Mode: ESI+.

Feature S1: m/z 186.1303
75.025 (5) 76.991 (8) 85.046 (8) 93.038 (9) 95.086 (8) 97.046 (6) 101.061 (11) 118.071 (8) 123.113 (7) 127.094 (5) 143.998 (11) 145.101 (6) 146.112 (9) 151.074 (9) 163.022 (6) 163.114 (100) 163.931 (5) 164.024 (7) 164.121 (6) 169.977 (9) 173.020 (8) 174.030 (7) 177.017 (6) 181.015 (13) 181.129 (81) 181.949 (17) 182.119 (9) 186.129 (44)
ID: Fragments with one fitting formula: 95.086 C7H11+. No formula scored well. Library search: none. Retention time: 225 s.

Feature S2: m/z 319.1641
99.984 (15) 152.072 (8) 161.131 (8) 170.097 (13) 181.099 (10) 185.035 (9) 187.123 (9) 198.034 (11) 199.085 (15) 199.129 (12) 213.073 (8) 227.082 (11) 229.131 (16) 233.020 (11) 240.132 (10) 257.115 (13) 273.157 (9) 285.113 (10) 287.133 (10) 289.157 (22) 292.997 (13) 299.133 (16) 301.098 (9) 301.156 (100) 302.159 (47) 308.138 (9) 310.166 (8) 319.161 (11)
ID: Tentative composition C17H23N2O4+. A better scan would help confirm this. Retention time: 229 s.

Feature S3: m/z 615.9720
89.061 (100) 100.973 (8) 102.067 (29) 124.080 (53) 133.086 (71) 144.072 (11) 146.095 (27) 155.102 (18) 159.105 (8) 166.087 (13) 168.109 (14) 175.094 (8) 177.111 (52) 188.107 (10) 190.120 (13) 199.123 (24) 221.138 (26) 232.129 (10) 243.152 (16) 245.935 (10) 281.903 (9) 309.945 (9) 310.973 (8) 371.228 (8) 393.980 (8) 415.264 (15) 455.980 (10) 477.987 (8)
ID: Fragments with one fitting formula: 89.061 C4H9O2+. No formula scored well. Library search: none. Retention time: 254 s.

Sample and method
Organism or sample type: Homo sapiens
MS platform: impact
Material: feces
Extract: ethanol-water (9:1)
Method: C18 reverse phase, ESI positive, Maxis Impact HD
Time: day 24
Clinical group: healthy
Title: Malawi Legume Study
Repository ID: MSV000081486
